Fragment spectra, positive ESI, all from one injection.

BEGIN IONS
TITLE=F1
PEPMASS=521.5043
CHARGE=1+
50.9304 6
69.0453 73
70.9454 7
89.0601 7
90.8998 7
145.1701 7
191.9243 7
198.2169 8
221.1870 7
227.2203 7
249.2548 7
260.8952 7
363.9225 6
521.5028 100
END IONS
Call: By mass alone: 145.1701 C8H21N2+, 89.0601 C4H9O2+, 69.0453 C3H5N2+. Formula candidates: C33H65N2O2+ (score 0.37, explains 34%). Observed at 10.6 min. Energy setting: 30.

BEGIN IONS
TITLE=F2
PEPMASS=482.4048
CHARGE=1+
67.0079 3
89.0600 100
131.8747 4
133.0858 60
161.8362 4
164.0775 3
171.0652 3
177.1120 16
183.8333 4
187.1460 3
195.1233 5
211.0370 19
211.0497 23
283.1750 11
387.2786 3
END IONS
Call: Likely formula C25H52O7 ([M+NH4]+, ion C25H56NO7+). (p = 0.82). Observed at 10.6 min. Energy setting: 30.
Ranked candidates for C25H52O7 [M+NH4]+: CCCCCCCCCCCCCOCCOCCOCCOCCOCCOCCO: 9%; CCCCCCCCCCCC(C)OCCOCCOCCOCCOCCOCCO (in silico): 9%; CCCCCCC(CCCCCC)OCCOCCOCCOCCOCCOCCO (in silico): 3%; other: 79%
Fragment ions: 195.1233 C8H19O5+; 283.1750 C12H27O7+

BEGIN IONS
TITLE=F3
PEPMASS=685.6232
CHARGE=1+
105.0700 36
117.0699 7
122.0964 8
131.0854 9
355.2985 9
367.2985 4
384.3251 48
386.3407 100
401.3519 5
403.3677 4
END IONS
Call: Tentative composition C44H81N2O3+. Observed at 10.6 min. Energy setting: 30.

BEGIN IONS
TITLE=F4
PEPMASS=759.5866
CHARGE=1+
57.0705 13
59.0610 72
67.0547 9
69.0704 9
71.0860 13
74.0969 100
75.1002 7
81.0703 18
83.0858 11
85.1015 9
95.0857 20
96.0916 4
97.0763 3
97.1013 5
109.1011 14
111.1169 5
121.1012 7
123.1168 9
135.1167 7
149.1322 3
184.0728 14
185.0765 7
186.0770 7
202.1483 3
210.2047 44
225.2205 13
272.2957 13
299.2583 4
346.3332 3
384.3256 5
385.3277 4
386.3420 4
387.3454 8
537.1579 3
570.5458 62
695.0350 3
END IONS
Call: By mass alone: 135.1167 C10H15+, 123.1168 C9H15+, 121.1012 C9H13+, 109.1011 C8H13+, 97.1013 C7H13+, 95.0857 C7H11+, 85.1015 C6H13+, 83.0858 C6H11+, 81.0703 C6H9+, 74.0969 C4H12N+, 71.0860 C5H11+, 69.0704 C5H9+, 67.0547 C5H7+. Observed at 10.6 min. Energy setting: 30.

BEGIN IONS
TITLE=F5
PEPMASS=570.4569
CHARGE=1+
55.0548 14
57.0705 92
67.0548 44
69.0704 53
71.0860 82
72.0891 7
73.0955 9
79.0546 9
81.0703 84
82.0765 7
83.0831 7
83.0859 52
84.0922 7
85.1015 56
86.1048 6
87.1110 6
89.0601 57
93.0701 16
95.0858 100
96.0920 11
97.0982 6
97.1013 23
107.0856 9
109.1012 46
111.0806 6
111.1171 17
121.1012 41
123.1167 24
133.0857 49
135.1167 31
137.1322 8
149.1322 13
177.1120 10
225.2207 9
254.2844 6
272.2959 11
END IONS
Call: Tentative composition C29H64NO9+. This spectrum alone may not be enough to confirm it. (p = 0.69) The spectrum may be mixed. Observed at 10.7 min. Energy setting: 30.
Ranked candidates for C29H60O9 [M+NH4]+: CCCCCCCCCCCCCOCCOCCOCCOCCOCCOCCOCCOCCO: 31%; CC(C)CCCCCCCCCCOCCOCCOCCOCCOCCOCCOCCOCCO: 3%; other: 66%
Fragment ions: 55.0548 C4H7+; 57.0705 C4H9+; 67.0548 C5H7+; 69.0704 C5H9+; 71.0860 C5H11+; 79.0546 C6H7+; 81.0703 C6H9+; 83.0859 C6H11+; 85.1015 C6H13+; 89.0601 C4H9O2+; 93.0701 C7H9+; 95.0858 C7H11+; 97.1013 C7H13+; 107.0856 C8H11+; 109.1012 C8H13+; 111.0806 C7H11O+; 111.1171 C8H15+; 121.1012 C9H13+; 123.1167 C9H15+; 133.0857 C6H13O3+; 135.1167 C10H15+; 137.1322 C10H17+; 149.1322 C11H17+; 177.1120 C8H17O4+; 225.2207 C15H29O+; 254.2844 C17H36N+; 272.2959 C17H38NO+

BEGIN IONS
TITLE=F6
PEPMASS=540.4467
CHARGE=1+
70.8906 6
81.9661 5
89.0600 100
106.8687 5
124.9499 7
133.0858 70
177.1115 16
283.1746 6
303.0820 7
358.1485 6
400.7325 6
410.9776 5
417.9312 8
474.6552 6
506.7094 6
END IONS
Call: Tentative composition C28H62NO8+. This spectrum alone may not be enough to confirm it. (p = 0.78). Observed at 10.7 min. Energy setting: 30.
Ranked candidates for C28H58O8 [M+NH4]+: Poly THF n7, OCCCCOCCCCOCCCCOCCCCOCCCCOCCCCOCCCCO: 16%; other: 84%
Fragment ions: 283.1746 C12H27O7+

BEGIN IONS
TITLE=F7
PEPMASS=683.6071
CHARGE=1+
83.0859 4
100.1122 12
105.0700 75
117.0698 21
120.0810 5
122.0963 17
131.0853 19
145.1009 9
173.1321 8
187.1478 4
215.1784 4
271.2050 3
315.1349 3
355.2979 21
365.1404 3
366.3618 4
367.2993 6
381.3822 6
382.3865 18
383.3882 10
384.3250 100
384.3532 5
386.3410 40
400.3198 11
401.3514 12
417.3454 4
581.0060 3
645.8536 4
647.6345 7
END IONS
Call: By mass alone: 173.1321 C13H17+, 145.1009 C11H13+, 131.0853 C10H11+, 122.0963 C8H12N+, 117.0698 C9H9+, 105.0700 C8H9+, 100.1122 C6H14N+. Observed at 10.7 min. Energy setting: 30.

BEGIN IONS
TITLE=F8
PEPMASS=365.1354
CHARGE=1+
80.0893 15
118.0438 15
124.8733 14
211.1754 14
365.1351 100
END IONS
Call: Tentative composition C20H22NaO5+. This ion alone may not settle the call. Observed at 10.7 min. Energy setting: 30.

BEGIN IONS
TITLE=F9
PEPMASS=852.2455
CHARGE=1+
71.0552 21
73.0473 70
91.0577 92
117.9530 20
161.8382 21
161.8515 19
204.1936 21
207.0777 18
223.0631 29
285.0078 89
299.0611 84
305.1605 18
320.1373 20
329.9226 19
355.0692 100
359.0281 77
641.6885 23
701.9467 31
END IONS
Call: Likely siloxane background ion. This scan alone may not settle the call. (p = 0.93). Observed at 10.7 min. Energy setting: 30.

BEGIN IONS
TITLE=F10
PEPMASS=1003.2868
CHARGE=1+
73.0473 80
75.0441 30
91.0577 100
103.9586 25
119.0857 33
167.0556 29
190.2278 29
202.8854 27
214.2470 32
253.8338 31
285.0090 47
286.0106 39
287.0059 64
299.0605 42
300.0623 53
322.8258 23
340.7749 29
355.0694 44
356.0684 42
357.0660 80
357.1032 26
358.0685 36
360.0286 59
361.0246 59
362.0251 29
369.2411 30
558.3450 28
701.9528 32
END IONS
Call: By mass alone: 119.0857 C9H11+, 75.0441 C3H7O2+. Observed at 10.7 min. Energy setting: 30.

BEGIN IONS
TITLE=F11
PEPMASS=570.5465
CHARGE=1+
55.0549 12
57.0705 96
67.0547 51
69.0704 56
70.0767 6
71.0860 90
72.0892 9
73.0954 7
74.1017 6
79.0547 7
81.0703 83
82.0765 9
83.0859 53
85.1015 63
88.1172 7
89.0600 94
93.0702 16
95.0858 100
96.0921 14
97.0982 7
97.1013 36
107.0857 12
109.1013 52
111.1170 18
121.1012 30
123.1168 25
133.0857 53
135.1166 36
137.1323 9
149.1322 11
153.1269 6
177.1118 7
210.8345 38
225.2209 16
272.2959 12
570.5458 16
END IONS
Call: By mass alone: 149.1322 C11H17+, 137.1323 C10H17+, 135.1166 C10H15+, 133.0857 C6H13O3+, 123.1168 C9H15+, 121.1012 C9H13+, 111.1170 C8H15+, 109.1013 C8H13+, 107.0857 C8H11+, 97.1013 C7H13+, 95.0858 C7H11+, 93.0702 C7H9+, 89.0600 C4H9O2+, 85.1015 C6H13+, 83.0859 C6H11+, 81.0703 C6H9+, 79.0547 C6H7+, 71.0860 C5H11+, 69.0704 C5H9+, 67.0547 C5H7+. Often a marker: 133.0857 (polyethylene glycol unit), 89.0600 (polyethylene glycol unit); isomers are possible. Observed at 10.7 min. Energy setting: 30.

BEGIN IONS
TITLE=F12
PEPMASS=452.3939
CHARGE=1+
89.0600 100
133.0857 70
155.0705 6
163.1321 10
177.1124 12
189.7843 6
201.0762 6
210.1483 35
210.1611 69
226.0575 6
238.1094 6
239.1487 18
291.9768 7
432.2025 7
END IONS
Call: Tentative composition C24H54NO6+. (p = 0.76). Observed at 10.7 min. Energy setting: 30.
Fragment ions: 155.0705 C8H11O3+; 163.1321 C8H19O3+; 210.1483 C12H20NO2+; 239.1487 C10H23O6+

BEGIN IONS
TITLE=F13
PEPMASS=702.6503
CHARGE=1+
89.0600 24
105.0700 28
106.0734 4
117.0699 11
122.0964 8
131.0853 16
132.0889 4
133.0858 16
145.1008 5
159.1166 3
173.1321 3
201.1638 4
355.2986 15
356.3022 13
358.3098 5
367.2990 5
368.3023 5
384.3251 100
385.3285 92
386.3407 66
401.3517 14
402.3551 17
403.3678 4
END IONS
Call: By mass alone: 145.1008 C11H13+, 133.0858 C6H13O3+, 131.0853 C10H11+, 122.0964 C8H12N+, 117.0699 C9H9+, 105.0700 C8H9+, 89.0600 C4H9O2+. Often a marker: 133.0858 (polyethylene glycol unit), 89.0600 (polyethylene glycol unit); isomers are possible. Observed at 10.7 min. Energy setting: 30.

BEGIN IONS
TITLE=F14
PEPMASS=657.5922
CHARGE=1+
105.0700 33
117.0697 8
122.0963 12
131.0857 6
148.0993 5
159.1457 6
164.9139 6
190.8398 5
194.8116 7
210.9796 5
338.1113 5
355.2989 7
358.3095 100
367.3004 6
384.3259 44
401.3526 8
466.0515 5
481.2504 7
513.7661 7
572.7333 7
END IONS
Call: Tentative composition C42H77N2O3+. Observed at 10.7 min. Energy setting: 30.

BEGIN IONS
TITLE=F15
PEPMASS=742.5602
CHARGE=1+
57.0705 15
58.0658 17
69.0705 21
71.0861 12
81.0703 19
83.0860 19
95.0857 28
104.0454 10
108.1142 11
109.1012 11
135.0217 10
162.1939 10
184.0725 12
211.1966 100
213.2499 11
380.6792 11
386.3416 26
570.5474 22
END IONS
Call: By mass alone: 109.1012 C8H13+, 95.0857 C7H11+, 83.0860 C6H11+, 81.0703 C6H9+, 71.0861 C5H11+, 69.0705 C5H9+. Observed at 10.7 min. Energy setting: 30.

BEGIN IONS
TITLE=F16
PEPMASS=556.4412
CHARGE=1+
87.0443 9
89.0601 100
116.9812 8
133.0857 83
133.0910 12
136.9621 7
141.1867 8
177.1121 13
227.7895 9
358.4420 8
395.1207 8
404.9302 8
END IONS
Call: Tentatively Octaethylene glycol monododecyl ether, CCCCCCCCCCCCOCCOCCOCCOCCOCCOCCOCCOCCO or a related isomer (C28H58O9, [M+NH4]+). (p = 0.52). Observed at 10.7 min. Energy setting: 30.
Ranked candidates for C28H58O9 [M+NH4]+: Octaethylene glycol monododecyl ether, CCCCCCCCCCCCOCCOCCOCCOCCOCCOCCOCCOCCO: 44%; other: 56%
Fragment ions: 87.0443 C4H7O2+; 89.0601 C4H9O2+; 116.9812 C3HO5+; 133.0857 C6H13O3+; 177.1121 C8H17O4+

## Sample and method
Instrument: Thermo Q Exactive HF-X Orbitrap
Preparation in this study: Plasma fractionated by FPLC (Superose 6); lipids extracted with MTBE/methanol/water with SPLASH internal standard; reversed-phase C30 LC-MS, Q Exactive HF-X, polarity switching, 200-1400 m/z.
Method: reversed phase C30, polarity switching
Run type: pooled QC
Run details: chromatography: Reversed phase; Thermo Accucore C30 (150 x 2.1 mm, 2.6 µm); sample source: Plasma VLDL Fraction; sec fraction: QC Pool
Data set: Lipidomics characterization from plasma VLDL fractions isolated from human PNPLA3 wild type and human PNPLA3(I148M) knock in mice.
